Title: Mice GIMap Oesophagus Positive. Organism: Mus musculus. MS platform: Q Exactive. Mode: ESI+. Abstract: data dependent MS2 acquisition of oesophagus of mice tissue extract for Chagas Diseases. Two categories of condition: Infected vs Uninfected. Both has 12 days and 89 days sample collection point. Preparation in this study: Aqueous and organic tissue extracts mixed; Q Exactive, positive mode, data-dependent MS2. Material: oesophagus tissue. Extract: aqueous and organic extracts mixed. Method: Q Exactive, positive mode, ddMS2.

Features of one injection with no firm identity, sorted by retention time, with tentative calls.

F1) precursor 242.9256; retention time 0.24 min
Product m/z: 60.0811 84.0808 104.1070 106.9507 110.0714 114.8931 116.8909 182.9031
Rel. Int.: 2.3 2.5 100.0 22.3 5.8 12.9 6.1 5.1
Reads as inorganic or metal-containing ion. (p = 0.80)

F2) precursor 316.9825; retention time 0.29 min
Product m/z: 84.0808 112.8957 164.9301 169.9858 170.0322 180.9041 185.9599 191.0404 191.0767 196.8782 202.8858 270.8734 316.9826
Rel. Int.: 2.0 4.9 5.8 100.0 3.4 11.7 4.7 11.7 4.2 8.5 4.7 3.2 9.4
Reads as inorganic or metal-containing ion. (p = 0.80)

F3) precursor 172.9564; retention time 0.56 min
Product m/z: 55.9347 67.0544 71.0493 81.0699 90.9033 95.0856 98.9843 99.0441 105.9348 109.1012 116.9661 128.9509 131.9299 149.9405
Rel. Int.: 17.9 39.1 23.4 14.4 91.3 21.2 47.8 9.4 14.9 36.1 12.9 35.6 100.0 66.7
No annotation.

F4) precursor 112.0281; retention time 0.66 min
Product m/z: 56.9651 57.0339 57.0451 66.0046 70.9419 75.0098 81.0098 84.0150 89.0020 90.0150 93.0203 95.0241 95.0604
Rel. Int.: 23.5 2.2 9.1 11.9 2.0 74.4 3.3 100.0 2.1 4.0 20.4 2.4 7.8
No confident match or formula.

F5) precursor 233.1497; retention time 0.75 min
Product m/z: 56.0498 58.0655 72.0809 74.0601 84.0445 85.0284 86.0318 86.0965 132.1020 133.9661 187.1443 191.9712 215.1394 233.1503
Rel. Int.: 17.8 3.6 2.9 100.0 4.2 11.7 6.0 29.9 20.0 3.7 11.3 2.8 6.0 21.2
Likely formula C10H20N2O4 ([M+H]+, ion C10H21N2O4+). (p = 0.98).
Peak assignments: 56.0498 C3H6N+; 74.0601 C3H8NO+; 84.0445 C4H6NO+; 85.0284 C4H5O2+; 86.0965 C5H12N+; 132.1020 C6H14NO2+; 187.1443 C9H19N2O2+ (loss of CH2O2); 215.1394 C10H19N2O3+ (loss of H2O); 233.1503 C10H21N2O4+ (precursor)
Possible structures for C10H20N2O4 [M+H]+ (probability): Threonylleucine, CC(C)CC(NC(=O)C(N)C(C)O)C(=O)O 0.30; Thr-Ile, CCC(C)C(NC(=O)C(N)C(C)O)C(=O)O 0.10; something else 0.60

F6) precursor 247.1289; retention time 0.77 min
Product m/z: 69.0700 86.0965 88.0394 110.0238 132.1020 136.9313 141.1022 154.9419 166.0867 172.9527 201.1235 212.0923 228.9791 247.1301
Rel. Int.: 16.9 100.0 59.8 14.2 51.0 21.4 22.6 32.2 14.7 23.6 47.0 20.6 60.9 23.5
[M+H]+ of C10H18N2O5; a weak lead is aspartylleucine, CC(C)CC(NC(=O)C(N)CC(=O)O)C(=O)O or something close to it. (p = 0.60).
Peak assignments: 69.0700 C5H9+; 86.0965 C5H12N+; 88.0394 C3H6NO2+; 110.0238 C5H4NO2+; 132.1020 C6H14NO2+; 141.1022 C7H13N2O+; 166.0867 C9H12NO2+ (loss of CH7NO3); 201.1235 C9H17N2O3+ (loss of CH2O2); 212.0923 C10H14NO4+ (loss of H2O + NH3); 247.1301 C10H19N2O5+ (precursor)
Possible structures for C10H18N2O5 [M+H]+ (probability): aspartylleucine, CC(C)CC(NC(=O)C(N)CC(=O)O)C(=O)O 0.60; Asp-Ile, CCC(C)C(NC(=O)C(N)CC(=O)O)C(=O)O 0.08; something else 0.32

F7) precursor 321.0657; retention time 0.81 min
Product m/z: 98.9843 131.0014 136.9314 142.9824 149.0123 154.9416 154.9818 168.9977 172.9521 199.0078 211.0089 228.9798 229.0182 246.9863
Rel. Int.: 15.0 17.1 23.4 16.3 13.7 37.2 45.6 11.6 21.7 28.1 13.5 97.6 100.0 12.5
Unassigned.

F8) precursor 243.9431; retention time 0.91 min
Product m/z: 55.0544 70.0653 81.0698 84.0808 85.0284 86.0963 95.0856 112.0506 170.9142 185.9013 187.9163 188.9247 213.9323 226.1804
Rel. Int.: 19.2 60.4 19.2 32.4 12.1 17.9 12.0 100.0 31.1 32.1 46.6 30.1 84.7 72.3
Losses from the precursor: CH2O to 213.9323.

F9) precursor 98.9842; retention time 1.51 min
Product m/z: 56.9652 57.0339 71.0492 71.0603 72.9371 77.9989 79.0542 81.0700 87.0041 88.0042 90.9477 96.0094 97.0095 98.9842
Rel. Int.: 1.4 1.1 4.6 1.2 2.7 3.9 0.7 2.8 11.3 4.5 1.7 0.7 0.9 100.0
No annotation.

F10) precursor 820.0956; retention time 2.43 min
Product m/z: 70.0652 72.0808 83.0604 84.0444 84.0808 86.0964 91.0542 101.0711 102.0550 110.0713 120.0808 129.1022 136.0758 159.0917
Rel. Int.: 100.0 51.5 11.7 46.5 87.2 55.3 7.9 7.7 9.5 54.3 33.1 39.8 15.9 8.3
Low-mass fragments fit 159.0917 C10H11N2+, 136.0758 C8H10NO+, 129.1022 C6H13N2O+, 120.0808 C8H10N+, 110.0713 C5H8N3+, 102.0550 C4H8NO2+, 101.0711 C4H9N2O+, 91.0542 C7H7+, 86.0964 C5H12N+, 84.0808 C5H10N+, 84.0444 C4H6NO+, 83.0604 C4H7N2+, 72.0808 C4H10N+, 70.0652 C4H8N+.

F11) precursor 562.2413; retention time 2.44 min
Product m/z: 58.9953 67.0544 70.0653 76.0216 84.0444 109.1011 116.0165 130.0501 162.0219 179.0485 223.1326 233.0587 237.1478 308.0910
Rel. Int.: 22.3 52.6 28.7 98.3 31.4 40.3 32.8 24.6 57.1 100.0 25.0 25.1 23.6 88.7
Low-mass fragments fit 130.0501 C5H8NO3+, 109.1011 C8H13+, 84.0444 C4H6NO+, 70.0653 C4H8N+, 67.0544 C5H7+.

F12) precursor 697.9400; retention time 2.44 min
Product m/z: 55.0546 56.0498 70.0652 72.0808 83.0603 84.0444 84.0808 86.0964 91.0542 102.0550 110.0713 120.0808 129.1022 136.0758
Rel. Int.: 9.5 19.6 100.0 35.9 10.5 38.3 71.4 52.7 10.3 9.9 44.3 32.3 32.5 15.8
Low-mass fragments fit 136.0758 C8H10NO+, 129.1022 C6H13N2O+, 120.0808 C8H10N+, 110.0713 C5H8N3+, 102.0550 C4H8NO2+, 91.0542 C7H7+, 86.0964 C5H12N+, 84.0808 C5H10N+, 84.0444 C4H6NO+, 83.0603 C4H7N2+, 72.0808 C4H10N+, 70.0652 C4H8N+, 56.0498 C3H6N+, 55.0546 C4H7+.

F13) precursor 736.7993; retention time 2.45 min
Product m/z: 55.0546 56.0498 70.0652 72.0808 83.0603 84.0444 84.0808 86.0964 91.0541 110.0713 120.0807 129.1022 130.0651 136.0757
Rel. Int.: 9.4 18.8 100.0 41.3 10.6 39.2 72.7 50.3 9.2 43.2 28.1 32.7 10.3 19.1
Formula candidates: C48H102N3O+ 0.09. Low-mass fragments fit 136.0757 C8H10NO+, 130.0651 C9H8N+, 129.1022 C6H13N2O+, 120.0807 C8H10N+, 110.0713 C5H8N3+, 91.0541 C7H7+, 86.0964 C5H12N+, 84.0808 C5H10N+, 84.0444 C4H6NO+, 83.0603 C4H7N2+, 72.0808 C4H10N+, 70.0652 C4H8N+, 56.0498 C3H6N+, 55.0546 C4H7+.

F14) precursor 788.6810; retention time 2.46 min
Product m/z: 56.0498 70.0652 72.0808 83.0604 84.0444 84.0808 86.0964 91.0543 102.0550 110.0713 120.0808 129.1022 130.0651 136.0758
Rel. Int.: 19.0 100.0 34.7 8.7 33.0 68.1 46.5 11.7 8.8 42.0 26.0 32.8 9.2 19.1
Low-mass fragments fit 136.0758 C8H10NO+, 130.0651 C9H8N+, 129.1022 C6H13N2O+, 120.0808 C8H10N+, 110.0713 C5H8N3+, 102.0550 C4H8NO2+, 91.0543 C7H7+, 86.0964 C5H12N+, 84.0808 C5H10N+, 84.0444 C4H6NO+, 83.0604 C4H7N2+, 72.0808 C4H10N+, 70.0652 C4H8N+, 56.0498 C3H6N+.

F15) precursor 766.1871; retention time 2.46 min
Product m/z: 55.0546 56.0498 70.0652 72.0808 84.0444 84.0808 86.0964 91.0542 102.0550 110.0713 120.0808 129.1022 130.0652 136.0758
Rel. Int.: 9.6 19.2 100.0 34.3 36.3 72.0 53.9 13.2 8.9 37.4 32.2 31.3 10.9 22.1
Low-mass fragments fit 136.0758 C8H10NO+, 130.0652 C9H8N+, 129.1022 C6H13N2O+, 120.0808 C8H10N+, 110.0713 C5H8N3+, 102.0550 C4H8NO2+, 91.0542 C7H7+, 86.0964 C5H12N+, 84.0808 C5H10N+, 84.0444 C4H6NO+, 72.0808 C4H10N+, 70.0652 C4H8N+, 56.0498 C3H6N+, 55.0546 C4H7+.

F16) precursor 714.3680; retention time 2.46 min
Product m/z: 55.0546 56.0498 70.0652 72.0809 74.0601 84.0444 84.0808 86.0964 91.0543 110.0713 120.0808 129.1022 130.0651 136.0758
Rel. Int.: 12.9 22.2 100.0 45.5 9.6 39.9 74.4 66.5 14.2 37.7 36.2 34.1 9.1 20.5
Low-mass fragments fit 136.0758 C8H10NO+, 130.0651 C9H8N+, 129.1022 C6H13N2O+, 120.0808 C8H10N+, 110.0713 C5H8N3+, 91.0543 C7H7+, 86.0964 C5H12N+, 84.0808 C5H10N+, 84.0444 C4H6NO+, 74.0601 C3H8NO+, 72.0809 C4H10N+, 70.0652 C4H8N+, 56.0498 C3H6N+, 55.0546 C4H7+.

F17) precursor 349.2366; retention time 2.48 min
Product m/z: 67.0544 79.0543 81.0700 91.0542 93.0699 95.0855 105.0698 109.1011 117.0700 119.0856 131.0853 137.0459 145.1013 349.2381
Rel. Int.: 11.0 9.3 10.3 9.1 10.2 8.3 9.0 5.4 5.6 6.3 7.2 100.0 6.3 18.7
Tentative composition C21H33O4+. Some main peaks are unassigned, so the spectrum may be mixed.

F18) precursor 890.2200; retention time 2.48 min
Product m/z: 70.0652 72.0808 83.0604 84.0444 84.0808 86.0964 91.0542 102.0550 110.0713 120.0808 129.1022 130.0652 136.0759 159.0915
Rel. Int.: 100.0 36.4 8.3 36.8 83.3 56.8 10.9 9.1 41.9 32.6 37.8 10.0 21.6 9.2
Low-mass fragments fit 159.0915 C10H11N2+, 136.0759 C8H10NO+, 130.0652 C9H8N+, 129.1022 C6H13N2O+, 120.0808 C8H10N+, 110.0713 C5H8N3+, 102.0550 C4H8NO2+, 91.0542 C7H7+, 86.0964 C5H12N+, 84.0808 C5H10N+, 84.0444 C4H6NO+, 83.0604 C4H7N2+, 72.0808 C4H10N+, 70.0652 C4H8N+.

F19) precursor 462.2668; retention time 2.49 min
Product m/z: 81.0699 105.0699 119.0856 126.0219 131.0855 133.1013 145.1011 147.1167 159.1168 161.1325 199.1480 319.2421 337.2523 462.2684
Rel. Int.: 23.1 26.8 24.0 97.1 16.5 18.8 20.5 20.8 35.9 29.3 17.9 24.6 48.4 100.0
Tentative composition C26H40NO4S+. (p = 0.64).
Peak assignments: 81.0699 C6H9+; 105.0699 C8H9+; 119.0856 C9H11+; 126.0219 C2H8NO3S+; 131.0855 C10H11+; 133.1013 C10H13+; 145.1011 C11H13+; 147.1167 C11H15+; 159.1168 C12H15+; 161.1325 C12H17+; 199.1480 C15H19+; 319.2421 C24H31+; 337.2523 C24H33O+; 462.2684 C26H40NO4S+ (precursor)

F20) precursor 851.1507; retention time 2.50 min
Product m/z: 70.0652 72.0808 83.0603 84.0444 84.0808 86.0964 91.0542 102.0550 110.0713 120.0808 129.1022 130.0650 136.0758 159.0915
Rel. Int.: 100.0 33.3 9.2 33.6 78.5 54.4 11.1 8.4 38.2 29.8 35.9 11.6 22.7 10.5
Low-mass fragments fit 159.0915 C10H11N2+, 136.0758 C8H10NO+, 130.0650 C9H8N+, 129.1022 C6H13N2O+, 120.0808 C8H10N+, 110.0713 C5H8N3+, 102.0550 C4H8NO2+, 91.0542 C7H7+, 86.0964 C5H12N+, 84.0808 C5H10N+, 84.0444 C4H6NO+, 83.0603 C4H7N2+, 72.0808 C4H10N+, 70.0652 C4H8N+.

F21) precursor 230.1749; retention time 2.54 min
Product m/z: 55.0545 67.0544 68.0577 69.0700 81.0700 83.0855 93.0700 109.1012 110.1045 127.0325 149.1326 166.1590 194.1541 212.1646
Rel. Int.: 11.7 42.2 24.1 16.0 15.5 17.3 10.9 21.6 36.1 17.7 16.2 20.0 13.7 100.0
Likely formula C12H23NO3 ([M+H]+, ion C12H24NO3+). (p = 0.74).
Peak assignments: 55.0545 C4H7+; 67.0544 C5H7+; 69.0700 C5H9+; 81.0700 C6H9+; 83.0855 C6H11+; 93.0700 C7H9+; 109.1012 C8H13+; 149.1326 C11H17+ (loss of CH7NO3); 166.1590 C11H20N+ (loss of CH2O2 + H2O); 194.1541 C12H20NO+ (loss of 2 H2O); 212.1646 C12H22NO2+ (loss of H2O)

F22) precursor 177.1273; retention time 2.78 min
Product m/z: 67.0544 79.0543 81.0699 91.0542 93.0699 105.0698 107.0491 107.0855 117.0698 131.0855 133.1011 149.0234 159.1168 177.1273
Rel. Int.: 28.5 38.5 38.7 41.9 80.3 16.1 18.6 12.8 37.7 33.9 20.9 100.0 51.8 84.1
Composition C12H17O+; not identified further. (p = 1.00).
Peak assignments: 67.0544 C5H7+; 79.0543 C6H7+ (loss of C6H10O); 81.0699 C6H9+ (loss of C6H8O); 91.0542 C7H7+ (loss of C5H10O); 93.0699 C7H9+ (loss of C5H8O); 105.0698 C8H9+ (loss of C4H8O); 107.0491 C7H7O+ (loss of C5H10); 107.0855 C8H11+ (loss of C4H6O); 117.0698 C9H9+ (loss of C3H8O); 131.0855 C10H11+ (loss of C2H6O); 133.1011 C10H13+ (loss of C2H4O); 159.1168 C12H15+ (loss of H2O); 177.1273 C12H17O+ (precursor)

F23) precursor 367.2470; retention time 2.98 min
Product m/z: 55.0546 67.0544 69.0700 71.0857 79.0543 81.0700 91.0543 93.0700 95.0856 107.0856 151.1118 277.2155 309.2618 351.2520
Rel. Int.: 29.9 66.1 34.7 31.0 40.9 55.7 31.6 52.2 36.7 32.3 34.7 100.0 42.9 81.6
Composition C21H35O5+; not identified further. A better scan would help confirm this. (p = 0.91).
Peak assignments: 55.0546 C4H7+; 67.0544 C5H7+; 69.0700 C5H9+; 71.0857 C5H11+; 79.0543 C6H7+; 81.0700 C6H9+; 91.0543 C7H7+; 93.0700 C7H9+; 95.0856 C7H11+; 107.0856 C8H11+; 151.1118 C10H15O+; 277.2155 C18H29O2+ (loss of C3H6O3)

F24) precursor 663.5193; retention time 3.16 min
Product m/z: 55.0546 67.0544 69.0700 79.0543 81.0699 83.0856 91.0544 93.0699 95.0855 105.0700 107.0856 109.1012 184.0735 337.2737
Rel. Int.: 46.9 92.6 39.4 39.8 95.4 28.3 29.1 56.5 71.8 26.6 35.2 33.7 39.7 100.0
Low-mass fragments fit 109.1012 C8H13+, 107.0856 C8H11+, 105.0700 C8H9+, 95.0855 C7H11+, 93.0699 C7H9+, 91.0544 C7H7+, 83.0856 C6H11+, 81.0699 C6H9+, 79.0543 C6H7+, 69.0700 C5H9+, 67.0544 C5H7+, 55.0546 C4H7+.

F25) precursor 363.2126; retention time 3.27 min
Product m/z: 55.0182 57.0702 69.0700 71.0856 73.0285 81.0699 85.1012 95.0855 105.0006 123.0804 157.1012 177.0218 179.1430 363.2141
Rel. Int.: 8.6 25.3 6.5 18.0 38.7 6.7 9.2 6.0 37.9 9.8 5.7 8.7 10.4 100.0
Formula candidates: C17H35N2O2S2+ 0.25. Low-mass fragments fit 157.1012 C12H13+, 123.0804 C8H11O+, 95.0855 C7H11+, 85.1012 C6H13+, 81.0699 C6H9+, 73.0285 C3H5O2+, 71.0856 C5H11+, 69.0700 C5H9+, 57.0702 C4H9+, 55.0182 C3H3O+.

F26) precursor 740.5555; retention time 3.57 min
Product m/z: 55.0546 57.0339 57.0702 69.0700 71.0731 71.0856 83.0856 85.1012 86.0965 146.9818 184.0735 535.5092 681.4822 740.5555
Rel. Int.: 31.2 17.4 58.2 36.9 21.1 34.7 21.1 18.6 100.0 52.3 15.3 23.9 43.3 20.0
Likely the lipid PC O-32:1 (C40H80NO7P, [M+Na]+). (p = 0.89).
Peak assignments: 55.0546 C4H7+; 57.0339 C3H5O+; 57.0702 C4H9+; 69.0700 C5H9+; 71.0856 C5H11+; 83.0856 C6H11+; 85.1012 C6H13+; 86.0965 C5H12N+; 146.9818 C2H5NaO4P+; 535.5092 C35H67O3+; 681.4822 C37H71NaO7P+ (loss of C3H9N); 740.5555 C40H80NNaO7P+ (precursor)

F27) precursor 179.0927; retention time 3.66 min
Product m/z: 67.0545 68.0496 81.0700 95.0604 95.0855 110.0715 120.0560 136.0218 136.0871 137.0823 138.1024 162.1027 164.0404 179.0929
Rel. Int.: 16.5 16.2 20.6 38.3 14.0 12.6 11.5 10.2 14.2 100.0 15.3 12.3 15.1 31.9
Likely formula C8H10N4O ([M+H]+, ion C8H11N4O+). (p = 0.82).
Peak assignments: 67.0545 C5H7+; 68.0496 C4H6N+; 81.0700 C6H9+ (loss of C2H2N4O); 95.0604 C5H7N2+ (loss of C3H4N2O); 110.0715 C5H8N3+ (loss of C3H3NO); 120.0560 C6H6N3+ (loss of C2H5NO); 136.0871 C7H10N3+ (loss of HNCO); 137.0823 C6H9N4+ (loss of C2H2O); 179.0929 C8H11N4O+ (precursor)
Possible structures for C8H10N4O [M+H]+ (probability): 5-methyl-3-[(5-methylpyrazol-1-yl)methyl]-1,2,4-oxadiazole, Cc1nc(Cn2nccc2C)no1 0.10; 5-methyl-3-[(4-methylpyrazol-1-yl)methyl]-1,2,4-oxadiazole, Cc1cnn(Cc2noc(C)n2)c1 0.06; something else 0.84

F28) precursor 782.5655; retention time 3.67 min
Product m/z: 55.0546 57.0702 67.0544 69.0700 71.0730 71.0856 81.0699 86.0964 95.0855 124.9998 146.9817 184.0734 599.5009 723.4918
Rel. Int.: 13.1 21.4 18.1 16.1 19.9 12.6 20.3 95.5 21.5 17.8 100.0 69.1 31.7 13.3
Likely formula C42H82NO8P ([M+Na]+, ion C42H82NNaO8P+). (p = 0.73).
Peak assignments: 55.0546 C4H7+; 57.0702 C4H9+; 67.0544 C5H7+; 69.0700 C5H9+; 71.0856 C5H11+; 81.0699 C6H9+; 86.0964 C5H12N+; 95.0855 C7H11+; 146.9817 C2H5NaO4P+; 599.5009 C37H68NaO4+; 723.4918 C39H73NaO8P+ (loss of C3H9N)

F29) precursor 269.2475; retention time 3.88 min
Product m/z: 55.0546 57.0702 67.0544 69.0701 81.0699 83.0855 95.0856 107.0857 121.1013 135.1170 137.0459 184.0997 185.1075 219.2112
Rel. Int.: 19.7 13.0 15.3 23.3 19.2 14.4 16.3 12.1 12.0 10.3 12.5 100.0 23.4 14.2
Composition C17H33O2+; not identified further. Class: Fatty Acyls. (p = 1.00).
Peak assignments: 55.0546 C4H7+; 57.0702 C4H9+; 67.0544 C5H7+; 69.0701 C5H9+; 81.0699 C6H9+; 83.0855 C6H11+; 95.0856 C7H11+; 107.0857 C8H11+; 121.1013 C9H13+; 135.1170 C10H15+; 219.2112 C16H27+ (loss of CH6O2)
